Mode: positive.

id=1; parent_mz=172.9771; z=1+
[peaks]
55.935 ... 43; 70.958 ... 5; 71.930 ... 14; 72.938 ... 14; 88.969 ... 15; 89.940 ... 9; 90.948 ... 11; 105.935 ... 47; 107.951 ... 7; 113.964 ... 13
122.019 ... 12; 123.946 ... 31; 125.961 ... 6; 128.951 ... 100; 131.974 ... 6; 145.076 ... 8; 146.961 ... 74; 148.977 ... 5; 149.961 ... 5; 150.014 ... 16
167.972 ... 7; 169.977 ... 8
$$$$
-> Reads as inorganic or metal-containing ion. Retention time: 541 s.

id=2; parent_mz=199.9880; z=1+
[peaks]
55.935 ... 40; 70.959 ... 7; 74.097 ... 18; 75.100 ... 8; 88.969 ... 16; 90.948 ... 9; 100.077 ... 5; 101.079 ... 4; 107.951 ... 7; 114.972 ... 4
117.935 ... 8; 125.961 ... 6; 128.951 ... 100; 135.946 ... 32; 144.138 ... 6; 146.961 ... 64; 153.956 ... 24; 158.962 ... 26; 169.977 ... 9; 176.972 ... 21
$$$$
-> Reads as inorganic or metal-containing ion. Retention time: 570 s.

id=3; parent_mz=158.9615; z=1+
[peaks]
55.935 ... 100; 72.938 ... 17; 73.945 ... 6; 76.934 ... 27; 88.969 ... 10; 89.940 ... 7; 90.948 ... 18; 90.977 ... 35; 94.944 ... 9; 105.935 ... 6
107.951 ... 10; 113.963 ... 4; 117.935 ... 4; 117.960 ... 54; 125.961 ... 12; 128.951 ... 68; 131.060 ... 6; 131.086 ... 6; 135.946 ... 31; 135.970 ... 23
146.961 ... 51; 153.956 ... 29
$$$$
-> Reads as inorganic or metal-containing ion. Retention time: 571 s.

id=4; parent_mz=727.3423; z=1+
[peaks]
197.090 ... 2 (C7H14N2NaO3+); 205.095 ... 5 (C9H14N2NaO2+); 207.074 ... 2 (C8H12N2NaO3+); 248.137 ... 3; 292.127 ... 3; 294.142 ... 12; 317.159 ... 3 (C14H22N4NaO3+); 363.162 ... 5 (C12H23N6O7+); 377.147 ... 5; 391.195 ... 20
428.195 ... 3; 460.217 ... 8 (C20H31N5NaO6+); 474.200 ... 15; 487.231 ... 2; 513.247 ... 6; 541.242 ... 7; 558.268 ... 2 (C29H37N5NaO5+); 559.252 ... 3; 584.284 ... 19 (C31H39N5NaO5+); 630.290 ... 19 (C32H41N5NaO7+ loss of C5H7NO)
699.349 ... 3 (C36H48N6NaO7+ loss of CO); 727.342 ... 100 (C37H48N6NaO8+ (precursor))
$$$$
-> [M+Na]+ of C37H48N6O8; a weak lead is Antibiotic A-54556B, CC=CC=CC=CC(=O)NC(Cc1ccccc1)C(=O)NC1COC(=O)C2CCCN2C(=O)C(C)NC(=O)C(C)N(C)C(=O)C2CCCN2C1=O or something close to it. Retention time: 561 s.
Structure candidates for C37H48N6O8 [M+Na]+, most likely first: Antibiotic A-54556B, CC=CC=CC=CC(=O)NC(Cc1ccccc1)C(=O)NC1COC(=O)C2CCCN2C(=O)C(C)NC(=O)C(C)N(C)C(=O)C2CCCN2C1=O: 0.62; none of these: 0.38

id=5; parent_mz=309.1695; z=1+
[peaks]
57.071 ... 3; 67.055 ... 6 (C5H7+); 93.070 ... 4; 95.086 ... 100 (C7H11+); 113.096 ... 52 (C7H13O+); 119.049 ... 7 (C8H7O+); 119.086 ... 5 (C9H11+); 131.086 ... 4 (C10H11+); 135.081 ... 3; 145.101 ... 16 (C11H13+)
161.060 ... 10 (C10H9O2+); 161.096 ... 5 (C11H13O+); 170.109 ... 4; 171.081 ... 4; 179.070 ... 6 (C10H11O3+); 185.133 ... 8 (C14H17+); 187.148 ... 4; 195.117 ... 5 (C15H15+); 203.143 ... 5 (C14H19O+); 213.127 ... 11 (C15H17O+ loss of C2H8O4)
231.138 ... 10 (C15H19O2+ loss of C2H6O3); 249.149 ... 6 (C15H21O3+ loss of C2H4O2)
$$$$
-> Ion C17H25O5+, likely [M+H]+ of C17H24O5; structure open. Retention time: 552 s.

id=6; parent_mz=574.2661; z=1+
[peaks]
70.066 ... 7 (C4H8N+); 211.144 ... 20 (C11H19N2O2+); 223.086 ... 7 (C14H11N2O+); 249.066 ... 100 (C15H9N2O2+); 249.090 ... 2; 266.092 ... 24 (C15H12N3O2+); 291.170 ... 3; 346.120 ... 9 (C20H16N3O3+)
$$$$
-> Ion formula probably C31H36N5O6+. Retention time: 564 s.

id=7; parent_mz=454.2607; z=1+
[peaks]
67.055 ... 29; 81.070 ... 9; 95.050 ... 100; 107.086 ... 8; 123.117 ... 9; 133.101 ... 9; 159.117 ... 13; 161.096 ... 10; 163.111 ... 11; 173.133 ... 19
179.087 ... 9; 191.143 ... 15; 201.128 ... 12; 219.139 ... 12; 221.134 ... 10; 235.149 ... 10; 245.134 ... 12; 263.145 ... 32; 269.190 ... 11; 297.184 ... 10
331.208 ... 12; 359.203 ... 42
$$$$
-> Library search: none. No confident formula. Low-mass fragments fit 173.133 C13H17+, 159.117 C12H15+, 133.101 C10H13+, 123.117 C9H15+, 107.086 C8H11+, 95.050 C6H7O+, 81.070 C6H9+. Retention time: 558 s.

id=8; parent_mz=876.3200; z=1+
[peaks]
93.070 ... 4; 95.049 ... 4 (C6H7O+); 105.034 ... 36 (C7H5O+); 105.070 ... 5 (C8H9+); 119.086 ... 4; 121.065 ... 3; 121.101 ... 3; 133.065 ... 4; 144.042 ... 9 (C7H7NNaO+); 161.096 ... 3
197.096 ... 3; 216.993 ... 4; 221.132 ... 3; 239.143 ... 3; 290.079 ... 4; 308.089 ... 100 (C16H15NNaO4+); 409.161 ... 6; 469.184 ... 7 (C24H30NaO8+); 471.179 ... 4; 531.200 ... 27 (C29H32NaO8+)
547.231 ... 3; 591.221 ... 11 (C31H36NaO10+)
$$$$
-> Tentatively Paclitaxel, CC(=O)OC1C(=O)C2(C)C(O)CC3OCC3(OC(C)=O)C2C(OC(=O)c2ccccc2)C2(O)CC(OC(=O)C(O)C(NC(=O)c3ccccc3)c3ccccc3)C(C)=C1C2(C)C (C47H51NO14, [M+Na]+). Retention time: 566 s.
Structure candidates for C47H51NO14 [M+Na]+, most likely first: Paclitaxel, CC(=O)OC1C(=O)C2(C)C(O)CC3OCC3(OC(C)=O)C2C(OC(=O)c2ccccc2)C2(O)CC(OC(=O)C(O)C(NC(=O)c3ccccc3)c3ccccc3)C(C)=C1C2(C)C: 0.56; CC(=O)OC1C(=O)C2(C)C(O)CC3OCC3(OC(=O)c3ccccc3)C2C(OC(C)=O)C2(O)CC(OC(=O)C(O)C(NC(=O)c3ccccc3)c3ccccc3)C(C)=C1C2(C)C: 0.05; CC(=O)OC1C(=O)C2(C)C(O)CC(OC(C)=O)C3(CO3)C2C(OC(=O)c2ccccc2)C2(O)CC(OC(=O)C(O)C(NC(=O)c3ccccc3)c3ccccc3)C(C)=C1C2(C)C: 0.04; none of these: 0.35

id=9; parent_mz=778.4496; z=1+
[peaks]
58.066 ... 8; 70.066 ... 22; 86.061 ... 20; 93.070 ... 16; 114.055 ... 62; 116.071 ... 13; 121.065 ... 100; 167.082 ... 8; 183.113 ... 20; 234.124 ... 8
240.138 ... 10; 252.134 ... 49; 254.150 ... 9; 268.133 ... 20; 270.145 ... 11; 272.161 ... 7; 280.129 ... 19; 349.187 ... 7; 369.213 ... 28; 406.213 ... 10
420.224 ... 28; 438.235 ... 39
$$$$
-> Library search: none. No confident formula. Low-mass fragments fit 167.082 C8H11N2O2+, 121.065 C8H9O+, 116.071 C5H10NO2+, 114.055 C5H8NO2+, 93.070 C7H9+, 86.061 C4H8NO+. Retention time: 561 s.

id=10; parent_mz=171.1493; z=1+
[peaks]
53.940 ... 2; 55.055 ... 10 (C4H7+); 72.045 ... 97 (C3H6NO+ loss of C6H13N); 83.086 ... 29 (C6H11+ loss of C3H8N2O); 89.071 ... 100 (C3H9N2O+ loss of C6H10); 89.940 ... 5; 97.008 ... 2; 100.113 ... 10 (C6H14N+ loss of C3H5NO); 107.951 ... 4; 125.961 ... 5
126.955 ... 7; 129.953 ... 4; 130.967 ... 7; 144.966 ... 3; 147.964 ... 4; 148.977 ... 15; 171.149 ... 99 (C9H19N2O+ (precursor))
$$$$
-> Ion C9H19N2O+, likely [M+H]+ of C9H18N2O; structure open. Retention time: 572 s.
Structure candidates for C9H18N2O [M+H]+, most likely first: 3-Cyclohexyl-1,1-dimethylurea, CN(C)C(=O)NC1CCCCC1: 0.15; none of these: 0.85

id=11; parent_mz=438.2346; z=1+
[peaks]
58.066 ... 7 (C3H8N+); 70.066 ... 62 (C4H8N+); 114.055 ... 9 (C5H8NO2+); 116.071 ... 6 (C5H10NO2+); 139.087 ... 7 (C7H11N2O+); 141.103 ... 10 (C7H13N2O+); 167.082 ... 46 (C8H11N2O2+); 169.097 ... 8 (C8H13N2O2+); 185.092 ... 5 (C8H13N2O3+); 195.076 ... 35 (C9H11N2O3+)
206.129 ... 5 (C11H16N3O+); 222.124 ... 19 (C11H16N3O2+); 234.124 ... 24 (C12H16N3O2+); 252.134 ... 100 (C12H18N3O3+); 270.145 ... 25 (C12H20N3O4+); 280.129 ... 70 (C13H18N3O4+); 282.145 ... 6 (C13H20N3O4+); 323.172 ... 5 (C15H23N4O4+); 349.186 ... 9; 351.166 ... 8 (C16H23N4O5+ loss of C4H9NO)
420.224 ... 24 (C20H30N5O5+ loss of H2O); 438.236 ... 7 (C20H32N5O6+ (precursor))
$$$$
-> Ion C20H32N5O6+, likely [M+H]+ of C20H31N5O6; structure open. Retention time: 561 s.
Structure candidates for C20H31N5O6 [M+H]+, most likely first: CC1NC(=O)C(C)N(C)C(=O)C2CCCN2C(=O)C(N)COC(=O)C2CCCN2C1=O: 0.23; none of these: 0.77

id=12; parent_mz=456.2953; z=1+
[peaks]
67.055 ... 13 (C5H7+); 95.050 ... 72 (C6H7O+); 95.086 ... 21 (C7H11+); 113.096 ... 32 (C7H13O+); 119.086 ... 31 (C9H11+); 123.117 ... 16 (C9H15+); 133.101 ... 37 (C10H13+); 135.081 ... 20 (C9H11O+); 173.133 ... 28 (C13H17+); 175.148 ... 40 (C13H19+)
177.128 ... 21 (C12H17O+); 191.143 ... 100 (C13H19O+); 201.128 ... 95 (C14H17O+); 203.143 ... 11 (C14H19O+); 209.153 ... 13 (C13H21O2+); 219.138 ... 72 (C14H19O2+); 237.149 ... 42 (C14H21O3+); 255.158 ... 17; 269.190 ... 20; 297.167 ... 38
315.195 ... 25; 375.216 ... 33
$$$$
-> [M+NH4]+ of C24H38O7; a weak lead is C=CC1(C)CC(=O)C2(O)C(C)(O1)C(OC(=O)CCC)C(O)C1C(C)(C)CCC(O)C12C or something close to it. Retention time: 553 s.

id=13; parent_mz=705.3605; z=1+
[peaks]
58.066 ... 9 (C3H8N+); 70.066 ... 25 (C4H8N+); 86.061 ... 23 (C4H8NO+); 93.070 ... 20 (C7H9+); 114.055 ... 55 (C5H8NO2+); 115.059 ... 8; 116.071 ... 14 (C5H10NO2+); 121.065 ... 100 (C8H9O+); 122.069 ... 27; 157.098 ... 6 (C7H13N2O2+)
167.082 ... 8 (C8H11N2O2+); 183.113 ... 13 (C9H15N2O2+); 240.139 ... 6 (C16H18NO+); 252.134 ... 29 (C12H18N3O3+); 253.137 ... 13; 268.133 ... 9 (C17H18NO2+); 269.137 ... 9 (C10H17N6O3+); 270.144 ... 7; 280.129 ... 13 (C13H18N3O4+); 281.132 ... 6
420.224 ... 8 (C20H30N5O5+); 421.226 ... 8
$$$$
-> [M+H]+ of C37H48N6O8; a weak lead is Antibiotic A-54556B, CC=CC=CC=CC(=O)NC(Cc1ccccc1)C(=O)NC1COC(=O)C2CCCN2C(=O)C(C)NC(=O)C(C)N(C)C(=O)C2CCCN2C1=O or something close to it. Retention time: 561 s.
Structure candidates for C37H48N6O8 [M+H]+, most likely first: Antibiotic A-54556B, CC=CC=CC=CC(=O)NC(Cc1ccccc1)C(=O)NC1COC(=O)C2CCCN2C(=O)C(C)NC(=O)C(C)N(C)C(=O)C2CCCN2C1=O: 0.56; none of these: 0.44

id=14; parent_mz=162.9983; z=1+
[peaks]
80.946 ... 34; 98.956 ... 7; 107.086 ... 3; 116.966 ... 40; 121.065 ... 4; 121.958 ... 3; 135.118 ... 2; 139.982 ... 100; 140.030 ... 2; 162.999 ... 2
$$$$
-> Reads as inorganic or metal-containing ion. Retention time: 544 s.

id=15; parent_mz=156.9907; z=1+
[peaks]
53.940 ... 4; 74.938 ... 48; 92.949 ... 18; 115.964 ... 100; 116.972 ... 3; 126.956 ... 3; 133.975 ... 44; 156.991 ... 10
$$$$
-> Reads as inorganic or metal-containing ion. Retention time: 569 s.

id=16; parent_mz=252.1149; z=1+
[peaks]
57.071 ... 6 (C4H9+); 57.982 ... 3; 93.070 ... 7 (C7H9+); 136.076 ... 4 (C8H10NO+); 158.037 ... 9 (C7H9ClNO+ loss of C7H10); 172.053 ... 18 (C8H11ClNO+ loss of C6H8); 196.107 ... 5; 209.034 ... 4; 224.083 ... 4; 225.749 ... 5
252.115 ... 100 (C14H19ClNO+ (precursor))
$$$$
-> Ion formula probably C14H19ClNO+. Retention time: 562 s.
Structure candidates, most likely first: CC1=C(CCCl)C(=O)NC1=CC1C=CCCC1 as [M+H]+: 0.30; CC1=C(CCCl)C(=O)NC1C(O)C1C=CCCC1 as [M+H-H2O]+: 0.06; none of these: 0.64

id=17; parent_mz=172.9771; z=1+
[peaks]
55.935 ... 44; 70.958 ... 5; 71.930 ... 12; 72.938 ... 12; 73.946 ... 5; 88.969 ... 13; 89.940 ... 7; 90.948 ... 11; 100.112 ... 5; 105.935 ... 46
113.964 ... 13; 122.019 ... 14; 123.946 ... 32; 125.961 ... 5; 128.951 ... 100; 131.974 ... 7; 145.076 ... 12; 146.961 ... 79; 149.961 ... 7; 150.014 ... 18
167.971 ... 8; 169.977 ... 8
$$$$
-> Reads as inorganic or metal-containing ion. Retention time: 568 s.

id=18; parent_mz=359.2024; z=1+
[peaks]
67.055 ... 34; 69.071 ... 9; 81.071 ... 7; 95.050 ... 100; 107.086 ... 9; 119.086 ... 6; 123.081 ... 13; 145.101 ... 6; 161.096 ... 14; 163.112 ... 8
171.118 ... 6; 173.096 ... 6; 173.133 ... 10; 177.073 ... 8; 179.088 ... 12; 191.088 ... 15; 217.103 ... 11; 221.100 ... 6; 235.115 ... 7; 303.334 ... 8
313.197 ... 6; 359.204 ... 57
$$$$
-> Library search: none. No confident formula. Low-mass fragments fit 173.133 C13H17+, 171.118 C13H15+, 163.112 C11H15O+, 145.101 C11H13+, 123.081 C8H11O+, 119.086 C9H11+, 107.086 C8H11+, 95.050 C6H7O+. Retention time: 559 s.

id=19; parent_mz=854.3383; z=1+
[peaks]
79.055 ... 3; 91.055 ... 6 (C7H7+); 93.070 ... 3; 95.050 ... 4; 105.034 ... 100 (C7H5O+); 105.071 ... 5 (C8H9+); 106.037 ... 26; 118.066 ... 5 (C8H8N+); 119.086 ... 4 (C9H11+); 121.065 ... 5 (C8H9O+)
122.060 ... 35 (C7H8NO+); 123.064 ... 9; 133.065 ... 5 (C9H9O+); 133.101 ... 3; 135.080 ... 3; 149.060 ... 4 (C9H9O2+); 159.081 ... 4; 240.102 ... 8 (C15H14NO2+); 241.104 ... 7; 263.144 ... 3
286.108 ... 4 (C16H16NO4+); 303.337 ... 3
$$$$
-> Tentatively Paclitaxel, CC(=O)OC1C(=O)C2(C)C(O)CC3OCC3(OC(C)=O)C2C(OC(=O)c2ccccc2)C2(O)CC(OC(=O)C(O)C(NC(=O)c3ccccc3)c3ccccc3)C(C)=C1C2(C)C (C47H51NO14, [M+H]+). Retention time: 566 s.
Structure candidates for C47H51NO14 [M+H]+, most likely first: Paclitaxel, CC(=O)OC1C(=O)C2(C)C(O)CC3OCC3(OC(C)=O)C2C(OC(=O)c2ccccc2)C2(O)CC(OC(=O)C(O)C(NC(=O)c3ccccc3)c3ccccc3)C(C)=C1C2(C)C: 0.51; CC(=O)OC1C(=O)C2(C)C(O)CC3OCC3(OC(=O)c3ccccc3)C2C(OC(C)=O)C2(O)CC(OC(=O)C(O)C(NC(=O)c3ccccc3)c3ccccc3)C(C)=C1C2(C)C: 0.05; none of these: 0.44

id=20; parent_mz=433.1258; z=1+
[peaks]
57.071 ... 15 (C4H9+); 71.086 ... 41 (C5H11+); 72.940 ... 11; 85.103 ... 12; 91.003 ... 13 (C2H3O4+); 149.024 ... 21 (C8H5O3+); 393.057 ... 13; 433.124 ... 100 (C23H22NaO7+ (precursor))
$$$$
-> Ion formula probably C23H22NaO7+. This ion alone may not settle the call. Retention time: 549 s.

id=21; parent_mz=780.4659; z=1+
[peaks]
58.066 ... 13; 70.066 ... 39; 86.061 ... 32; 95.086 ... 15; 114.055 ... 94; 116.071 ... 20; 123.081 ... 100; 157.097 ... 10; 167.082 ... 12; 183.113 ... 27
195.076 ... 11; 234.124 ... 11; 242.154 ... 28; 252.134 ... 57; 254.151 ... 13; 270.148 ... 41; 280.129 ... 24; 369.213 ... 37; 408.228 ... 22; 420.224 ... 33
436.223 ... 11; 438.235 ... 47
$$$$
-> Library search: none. No confident formula. Low-mass fragments fit 167.082 C8H11N2O2+, 157.097 C7H13N2O2+, 123.081 C8H11O+, 116.071 C5H10NO2+, 114.055 C5H8NO2+, 95.086 C7H11+, 86.061 C4H8NO+. Retention time: 572 s.

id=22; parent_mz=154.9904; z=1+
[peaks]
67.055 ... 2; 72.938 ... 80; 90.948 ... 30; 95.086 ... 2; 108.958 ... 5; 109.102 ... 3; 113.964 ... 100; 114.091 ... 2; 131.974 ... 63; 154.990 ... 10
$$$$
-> Reads as inorganic or metal-containing ion. Retention time: 568 s.

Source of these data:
MS platform: Q Exactive HF
Preparation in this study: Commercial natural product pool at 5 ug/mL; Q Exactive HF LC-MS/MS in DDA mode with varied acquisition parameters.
Dose: 5 ug/mL
Method: DDA, monoisotopic selection off
Material: commercial natural products pool
Title: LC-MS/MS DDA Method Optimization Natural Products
